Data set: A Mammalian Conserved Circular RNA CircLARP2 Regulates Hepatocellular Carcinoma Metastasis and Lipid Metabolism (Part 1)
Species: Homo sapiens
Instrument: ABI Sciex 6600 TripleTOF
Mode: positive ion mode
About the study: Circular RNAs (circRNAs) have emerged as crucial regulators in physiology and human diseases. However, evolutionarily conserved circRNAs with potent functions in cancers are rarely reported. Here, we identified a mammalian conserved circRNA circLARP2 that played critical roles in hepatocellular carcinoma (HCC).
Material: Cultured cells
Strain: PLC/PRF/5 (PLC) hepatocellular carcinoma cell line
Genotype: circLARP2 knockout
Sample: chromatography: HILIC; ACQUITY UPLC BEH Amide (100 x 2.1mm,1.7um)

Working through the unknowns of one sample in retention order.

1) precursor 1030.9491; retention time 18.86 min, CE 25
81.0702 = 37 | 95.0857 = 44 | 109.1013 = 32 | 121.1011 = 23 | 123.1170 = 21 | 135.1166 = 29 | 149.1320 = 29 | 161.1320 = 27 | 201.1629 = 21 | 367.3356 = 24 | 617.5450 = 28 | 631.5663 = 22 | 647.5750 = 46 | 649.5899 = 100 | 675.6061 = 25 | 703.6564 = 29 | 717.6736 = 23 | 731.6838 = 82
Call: Fragments with one fitting formula: 135.1166 C10H15+, 123.1170 C9H15+, 121.1011 C9H13+, 109.1013 C8H13+, 95.0857 C7H11+, 81.0702 C6H9+. No formula scored well. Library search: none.

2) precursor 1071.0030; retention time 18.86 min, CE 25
81.0703 = 20 [C6H9+] | 83.0859 = 19 [C6H11+] | 95.0858 = 28 [C7H11+] | 97.1014 = 19 [C7H13+] | 109.1012 = 16 [C8H13+] | 111.1168 = 11 [C8H15+] | 121.1007 = 10 [C9H13+] | 135.1165 = 11 [C10H15+] | 265.2516 = 13 | 657.5807 = 54 [C43H77O4+] | 659.5963 = 37 [C43H79O4+] | 685.6119 = 30 [C45H81O4+] | 687.6271 = 53 [C45H83O4+] | 689.6425 = 31 [C45H85O4+] | 715.6571 = 36 | 717.6743 = 56 [C47H89O4+] | 743.6929 = 17 [C49H91O4+] | 771.7203 = 100
Call: The ion is C69H132NO6+. Class: Glycerolipids. Estimated probability 0.98.

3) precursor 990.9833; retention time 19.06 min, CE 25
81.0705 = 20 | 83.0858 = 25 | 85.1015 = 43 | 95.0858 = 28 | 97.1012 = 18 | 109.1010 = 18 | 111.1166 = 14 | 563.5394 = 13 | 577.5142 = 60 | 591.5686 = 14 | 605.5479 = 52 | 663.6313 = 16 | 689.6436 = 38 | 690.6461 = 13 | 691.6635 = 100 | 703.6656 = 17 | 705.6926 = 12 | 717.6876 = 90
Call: Fragments with one fitting formula: 111.1166 C8H15+, 109.1010 C8H13+, 97.1012 C7H13+, 95.0858 C7H11+, 85.1015 C6H13+, 83.0858 C6H11+. No formula scored well. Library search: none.

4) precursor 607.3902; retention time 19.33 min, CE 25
81.0703 = 3 | 95.0858 = 4 [C7H11+] | 383.1399 = 5 [C22H24O4P+] | 439.2023 = 30 [C26H32O4P+] | 495.2648 = 100 [C30H40O4P+] | 551.3270 = 47 | 607.3900 = 12 [C38H56O4P+ precursor]
Call: Ion C38H56O4P+, likely [M+H]+ of C38H55O4P; structure open. Class: Organic phosphoric acids and derivatives. Estimated probability 0.87.
Possible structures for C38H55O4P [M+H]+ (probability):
  CC(C)(C)c1ccc(OP(=O)(Oc2ccc(C(C)(C)C)cc2C(C)(C)C)Oc2ccc(C(C)(C)C)cc2C(C)(C)C)cc1 (in silico) (0.16)
  (2-tert-butylphenyl) bis(2,4-ditert-butylphenyl) phosphate, CC(C)(C)c1ccc(OP(=O)(Oc2ccccc2C(C)(C)C)Oc2ccc(C(C)(C)C)cc2C(C)(C)C)c(C(C)(C)C)c1 (0.04)
  none of these (0.80)

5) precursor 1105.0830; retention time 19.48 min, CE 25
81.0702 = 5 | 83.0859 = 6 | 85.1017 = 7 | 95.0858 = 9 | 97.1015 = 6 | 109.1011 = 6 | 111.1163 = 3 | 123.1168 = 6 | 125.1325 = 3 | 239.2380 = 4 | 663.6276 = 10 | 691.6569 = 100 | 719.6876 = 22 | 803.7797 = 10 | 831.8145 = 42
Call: Fragments with one fitting formula: 123.1168 C9H15+, 109.1011 C8H13+, 97.1015 C7H13+, 95.0858 C7H11+, 85.1017 C6H13+, 83.0859 C6H11+. No formula scored well. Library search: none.

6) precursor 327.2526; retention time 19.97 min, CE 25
80.9482 = 32 | 81.0703 = 27 [C6H9+] | 83.0858 = 20 [C6H11+] | 89.0600 = 30 | 95.0858 = 32 [C7H11+] | 97.1013 = 21 [C7H13+] | 98.9841 = 11 | 109.1012 = 27 [C8H13+] | 111.1169 = 14 [C8H15+] | 121.1010 = 12 [C9H13+] | 123.1169 = 18 [C9H15+] | 127.1117 = 13 [C8H15O+] | 129.0543 = 12 [C6H9O3+] | 133.0858 = 22 | 217.1947 = 16 [C16H25+] | 235.2049 = 12 [C16H27O+ (C3H8O3 lost)] | 271.2262 = 30 [C16H31O3+ (C3H4O lost)] | 327.2531 = 100 [C19H35O4+ precursor]
Call: The ion is C19H35O4+. Estimated probability 0.97.

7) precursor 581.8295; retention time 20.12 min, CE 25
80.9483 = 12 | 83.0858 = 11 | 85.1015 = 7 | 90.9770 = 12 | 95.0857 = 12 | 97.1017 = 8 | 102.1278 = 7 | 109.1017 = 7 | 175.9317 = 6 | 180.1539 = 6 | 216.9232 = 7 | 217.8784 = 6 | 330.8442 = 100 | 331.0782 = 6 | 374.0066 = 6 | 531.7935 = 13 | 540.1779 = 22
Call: Fragments with one fitting formula: 109.1017 C8H13+, 102.1278 C6H16N+, 97.1017 C7H13+, 95.0857 C7H11+, 85.1015 C6H13+, 83.0858 C6H11+. No formula scored well. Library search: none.

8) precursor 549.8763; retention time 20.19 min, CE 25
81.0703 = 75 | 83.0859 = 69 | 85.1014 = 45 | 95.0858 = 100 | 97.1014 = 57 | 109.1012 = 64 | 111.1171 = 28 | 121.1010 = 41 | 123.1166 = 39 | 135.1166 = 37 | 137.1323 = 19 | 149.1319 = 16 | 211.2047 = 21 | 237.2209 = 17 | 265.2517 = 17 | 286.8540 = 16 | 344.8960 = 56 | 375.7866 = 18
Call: Fragments with one fitting formula: 137.1323 C10H17+, 135.1166 C10H15+, 123.1166 C9H15+, 121.1010 C9H13+, 111.1171 C8H15+, 109.1012 C8H13+, 97.1014 C7H13+, 95.0858 C7H11+, 85.1014 C6H13+, 83.0859 C6H11+, 81.0703 C6H9+. No formula scored well. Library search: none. The spectrum may be mixed.

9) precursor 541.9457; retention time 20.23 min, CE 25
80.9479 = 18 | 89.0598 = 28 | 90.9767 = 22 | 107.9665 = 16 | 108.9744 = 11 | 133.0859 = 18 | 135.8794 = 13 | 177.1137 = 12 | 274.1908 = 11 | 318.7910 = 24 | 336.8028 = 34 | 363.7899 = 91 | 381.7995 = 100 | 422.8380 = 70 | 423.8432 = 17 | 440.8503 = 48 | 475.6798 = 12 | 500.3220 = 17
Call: Reads as inorganic or metal-containing ion. Estimated probability 0.80.

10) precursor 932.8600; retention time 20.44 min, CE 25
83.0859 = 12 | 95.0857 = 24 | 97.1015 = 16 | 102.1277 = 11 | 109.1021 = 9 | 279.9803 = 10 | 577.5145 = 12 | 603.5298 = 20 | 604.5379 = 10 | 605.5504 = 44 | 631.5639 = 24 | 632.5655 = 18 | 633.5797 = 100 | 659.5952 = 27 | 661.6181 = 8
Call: The ion is C59H114NO6+.

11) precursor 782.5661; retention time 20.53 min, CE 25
80.9482 = 3 | 81.0703 = 4 | 83.0856 = 4 [C6H11+] | 86.0969 = 28 [C5H12N+] | 95.0857 = 5 [C7H11+] | 124.0185 = 3 | 146.9815 = 98 [C2H5NaO4P+] | 184.0731 = 34 | 208.0656 = 3 | 467.2554 = 6 | 509.4540 = 12 [C30H62NaO4+] | 523.4770 = 14 | 537.4852 = 11 [C32H66NaO4+] | 551.5031 = 5 | 577.5178 = 35 | 599.4992 = 100 | 723.4925 = 68 [C39H73NaO8P+ (C3H9N lost)] | 782.5632 = 84 [C42H82NNaO8P+ precursor]
Call: The ion is C42H82NNaO8P+. Class: Glycerophospholipids. Estimated probability 0.97.

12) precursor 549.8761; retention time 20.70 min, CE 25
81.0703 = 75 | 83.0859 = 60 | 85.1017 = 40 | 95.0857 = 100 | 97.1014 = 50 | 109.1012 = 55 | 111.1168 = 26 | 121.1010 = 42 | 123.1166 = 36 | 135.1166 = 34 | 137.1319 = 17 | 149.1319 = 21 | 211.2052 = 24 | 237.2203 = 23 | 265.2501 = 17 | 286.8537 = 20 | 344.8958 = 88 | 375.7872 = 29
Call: Fragments with one fitting formula: 135.1166 C10H15+, 123.1166 C9H15+, 121.1010 C9H13+, 111.1168 C8H15+, 109.1012 C8H13+, 97.1014 C7H13+, 95.0857 C7H11+, 85.1017 C6H13+, 83.0859 C6H11+, 81.0703 C6H9+. No formula scored well. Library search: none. The spectrum may be mixed.

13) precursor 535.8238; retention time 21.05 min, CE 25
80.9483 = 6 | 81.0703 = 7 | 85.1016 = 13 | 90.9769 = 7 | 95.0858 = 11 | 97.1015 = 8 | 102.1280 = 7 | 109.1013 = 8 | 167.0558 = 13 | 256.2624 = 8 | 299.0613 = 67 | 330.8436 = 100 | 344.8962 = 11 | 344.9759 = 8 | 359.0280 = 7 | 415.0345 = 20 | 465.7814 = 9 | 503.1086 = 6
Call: Fragments with one fitting formula: 109.1013 C8H13+, 102.1280 C6H16N+, 97.1015 C7H13+, 95.0858 C7H11+, 85.1016 C6H13+, 81.0703 C6H9+. No formula scored well. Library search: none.

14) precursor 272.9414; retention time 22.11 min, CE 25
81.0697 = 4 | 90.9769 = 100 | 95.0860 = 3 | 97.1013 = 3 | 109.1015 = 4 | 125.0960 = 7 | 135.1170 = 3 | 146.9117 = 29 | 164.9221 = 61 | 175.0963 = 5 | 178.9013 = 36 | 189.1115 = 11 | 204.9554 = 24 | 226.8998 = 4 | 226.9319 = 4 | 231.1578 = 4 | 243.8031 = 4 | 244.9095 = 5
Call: Reads as inorganic or metal-containing ion. Estimated probability 0.65.

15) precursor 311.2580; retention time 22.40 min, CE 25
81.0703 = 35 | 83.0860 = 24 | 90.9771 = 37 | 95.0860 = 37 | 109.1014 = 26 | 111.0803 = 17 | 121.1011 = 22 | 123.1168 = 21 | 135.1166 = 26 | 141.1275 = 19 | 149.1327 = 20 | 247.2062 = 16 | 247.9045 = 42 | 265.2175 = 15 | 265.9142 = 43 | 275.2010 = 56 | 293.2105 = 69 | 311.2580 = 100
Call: The ion is C19H35O3+. Possibly formed in the source. The spectrum may be mixed.
